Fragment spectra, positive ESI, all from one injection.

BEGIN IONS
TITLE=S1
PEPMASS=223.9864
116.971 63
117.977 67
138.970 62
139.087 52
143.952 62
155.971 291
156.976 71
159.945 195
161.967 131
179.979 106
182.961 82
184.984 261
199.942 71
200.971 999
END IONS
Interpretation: Reads as inorganic or metal-containing ion. Retention 877 s.

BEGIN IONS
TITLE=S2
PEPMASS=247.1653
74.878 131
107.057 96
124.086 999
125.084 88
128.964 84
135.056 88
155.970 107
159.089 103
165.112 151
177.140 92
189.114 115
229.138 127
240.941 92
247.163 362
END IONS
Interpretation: Tentative composition C12H19N6+. A better scan would help confirm this. Retention 877 s.
Fragment ions: 124.086 = C6H10N3+ loss of C6H9N3; 165.112 = C8H13N4+ loss of C4H6N2; 247.163 = C12H19N6+ (precursor)

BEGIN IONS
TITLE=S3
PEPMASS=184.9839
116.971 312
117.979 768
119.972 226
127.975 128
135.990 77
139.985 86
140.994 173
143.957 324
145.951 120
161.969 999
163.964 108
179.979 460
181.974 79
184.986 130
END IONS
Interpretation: Reads as inorganic or metal-containing ion. Retention 878 s.

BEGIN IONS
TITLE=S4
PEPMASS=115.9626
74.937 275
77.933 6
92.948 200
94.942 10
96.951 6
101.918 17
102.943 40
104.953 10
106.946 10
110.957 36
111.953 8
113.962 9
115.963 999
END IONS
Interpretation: Reads as inorganic or metal-containing ion. Retention 878 s.

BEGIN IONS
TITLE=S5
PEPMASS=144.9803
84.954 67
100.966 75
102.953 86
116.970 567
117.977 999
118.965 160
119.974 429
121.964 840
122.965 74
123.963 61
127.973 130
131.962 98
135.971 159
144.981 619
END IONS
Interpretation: Reads as inorganic or metal-containing ion. Retention 878 s.

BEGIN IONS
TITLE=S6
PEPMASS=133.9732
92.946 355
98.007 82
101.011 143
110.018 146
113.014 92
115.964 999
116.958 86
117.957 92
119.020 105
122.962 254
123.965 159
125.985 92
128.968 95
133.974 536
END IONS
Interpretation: Reads as inorganic or metal-containing ion. Retention 880 s.

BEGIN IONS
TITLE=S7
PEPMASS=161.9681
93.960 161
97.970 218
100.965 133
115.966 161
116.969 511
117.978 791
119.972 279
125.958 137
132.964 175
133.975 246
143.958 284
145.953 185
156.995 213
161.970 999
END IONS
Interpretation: Reads as inorganic or metal-containing ion. Retention 880 s.

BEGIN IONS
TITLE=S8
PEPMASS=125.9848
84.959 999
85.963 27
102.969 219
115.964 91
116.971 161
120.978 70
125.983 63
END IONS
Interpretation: Reads as inorganic or metal-containing ion. Retention 881 s.

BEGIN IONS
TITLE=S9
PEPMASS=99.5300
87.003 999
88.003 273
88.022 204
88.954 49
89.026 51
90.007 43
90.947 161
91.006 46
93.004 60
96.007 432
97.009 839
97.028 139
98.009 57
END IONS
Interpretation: No formula scored well. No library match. Retention 881 s.

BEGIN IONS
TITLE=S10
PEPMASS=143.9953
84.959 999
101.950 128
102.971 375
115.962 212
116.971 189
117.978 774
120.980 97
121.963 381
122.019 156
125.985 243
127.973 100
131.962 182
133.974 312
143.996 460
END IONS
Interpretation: Reads as inorganic or metal-containing ion. Retention 881 s.

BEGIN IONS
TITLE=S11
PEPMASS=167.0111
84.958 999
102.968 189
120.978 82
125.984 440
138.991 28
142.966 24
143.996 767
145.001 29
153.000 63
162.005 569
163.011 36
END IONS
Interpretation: Reads as inorganic or metal-containing ion. Retention 882 s.

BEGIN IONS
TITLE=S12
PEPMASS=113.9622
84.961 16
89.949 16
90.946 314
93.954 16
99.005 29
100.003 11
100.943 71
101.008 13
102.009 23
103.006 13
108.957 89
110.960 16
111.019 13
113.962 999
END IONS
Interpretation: Reads as inorganic or metal-containing ion. Retention 883 s.

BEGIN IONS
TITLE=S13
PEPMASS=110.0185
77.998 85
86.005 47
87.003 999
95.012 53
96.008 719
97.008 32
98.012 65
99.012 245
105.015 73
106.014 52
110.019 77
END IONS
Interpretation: Reads as magnesium adduct ion (MgC2H7O2Na+). Retention 885 s.

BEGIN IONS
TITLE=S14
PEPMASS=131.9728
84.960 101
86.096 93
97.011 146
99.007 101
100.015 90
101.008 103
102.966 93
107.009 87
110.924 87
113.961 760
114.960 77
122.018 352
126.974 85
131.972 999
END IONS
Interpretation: Reads as iron adduct ion (FeC2H6NO2+). A better scan would help confirm this. Retention 887 s.

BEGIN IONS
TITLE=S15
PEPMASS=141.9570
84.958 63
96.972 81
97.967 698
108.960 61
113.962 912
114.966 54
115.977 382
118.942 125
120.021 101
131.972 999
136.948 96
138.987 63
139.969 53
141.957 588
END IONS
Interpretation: Reads as inorganic or metal-containing ion. Retention 890 s.

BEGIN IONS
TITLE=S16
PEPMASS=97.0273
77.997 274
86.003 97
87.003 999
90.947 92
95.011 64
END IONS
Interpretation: Tentative composition C5H5O2+. A better scan would help confirm this. Much of the strong signal is not assigned to this ion. Retention 891 s.

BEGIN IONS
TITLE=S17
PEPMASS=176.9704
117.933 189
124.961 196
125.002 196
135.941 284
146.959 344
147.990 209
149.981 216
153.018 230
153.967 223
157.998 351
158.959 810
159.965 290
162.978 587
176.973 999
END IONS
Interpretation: Reads as inorganic or metal-containing ion. Retention 891 s.

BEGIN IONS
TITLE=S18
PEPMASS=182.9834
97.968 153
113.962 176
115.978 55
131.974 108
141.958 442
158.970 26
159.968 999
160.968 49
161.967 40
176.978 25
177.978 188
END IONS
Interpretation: Reads as inorganic or metal-containing ion. Retention 894 s.

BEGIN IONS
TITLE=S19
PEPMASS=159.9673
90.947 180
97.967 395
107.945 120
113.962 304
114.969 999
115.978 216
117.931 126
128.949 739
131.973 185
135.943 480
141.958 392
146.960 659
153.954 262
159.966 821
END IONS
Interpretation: Reads as inorganic or metal-containing ion. Retention 894 s.

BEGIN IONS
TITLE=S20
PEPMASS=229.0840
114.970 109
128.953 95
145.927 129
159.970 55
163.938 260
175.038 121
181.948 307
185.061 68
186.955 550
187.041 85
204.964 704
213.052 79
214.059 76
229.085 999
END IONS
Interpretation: Likely formula C14H12O3 ([M+H]+, ion C14H13O3+). Much of the strong signal is not assigned to this ion. Retention 894 s.

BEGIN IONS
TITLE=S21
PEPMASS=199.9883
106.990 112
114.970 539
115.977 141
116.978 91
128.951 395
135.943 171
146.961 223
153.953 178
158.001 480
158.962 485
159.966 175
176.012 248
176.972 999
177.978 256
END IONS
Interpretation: Reads as inorganic or metal-containing ion. Retention 896 s.

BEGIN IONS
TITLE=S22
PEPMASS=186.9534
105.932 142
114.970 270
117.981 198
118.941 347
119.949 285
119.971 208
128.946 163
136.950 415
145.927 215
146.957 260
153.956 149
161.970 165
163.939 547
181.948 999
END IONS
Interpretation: Reads as inorganic or metal-containing ion. Retention 898 s.

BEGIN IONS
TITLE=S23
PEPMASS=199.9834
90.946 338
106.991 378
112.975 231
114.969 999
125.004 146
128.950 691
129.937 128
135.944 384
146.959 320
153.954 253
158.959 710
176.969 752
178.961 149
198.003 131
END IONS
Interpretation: Reads as inorganic or metal-containing ion. Retention 900 s.

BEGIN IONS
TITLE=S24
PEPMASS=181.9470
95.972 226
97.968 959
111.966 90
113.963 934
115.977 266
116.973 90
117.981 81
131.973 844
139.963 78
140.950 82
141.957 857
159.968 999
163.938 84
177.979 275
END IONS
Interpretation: Reads as inorganic or metal-containing ion. Retention 901 s.

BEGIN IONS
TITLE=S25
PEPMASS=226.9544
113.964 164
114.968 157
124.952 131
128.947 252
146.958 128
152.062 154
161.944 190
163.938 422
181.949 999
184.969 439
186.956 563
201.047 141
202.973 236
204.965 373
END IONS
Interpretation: Reads as inorganic or metal-containing ion. Retention 901 s.

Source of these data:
Sample origin: Citrus sinensis
Acquired on: maXis 4G
Preparation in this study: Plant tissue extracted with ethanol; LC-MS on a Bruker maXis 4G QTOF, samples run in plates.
Hlb disease rating: 3.5
Strain: Temple
Genotype: rootstock: Cleopatra Mandarin
Material: Leaf
Data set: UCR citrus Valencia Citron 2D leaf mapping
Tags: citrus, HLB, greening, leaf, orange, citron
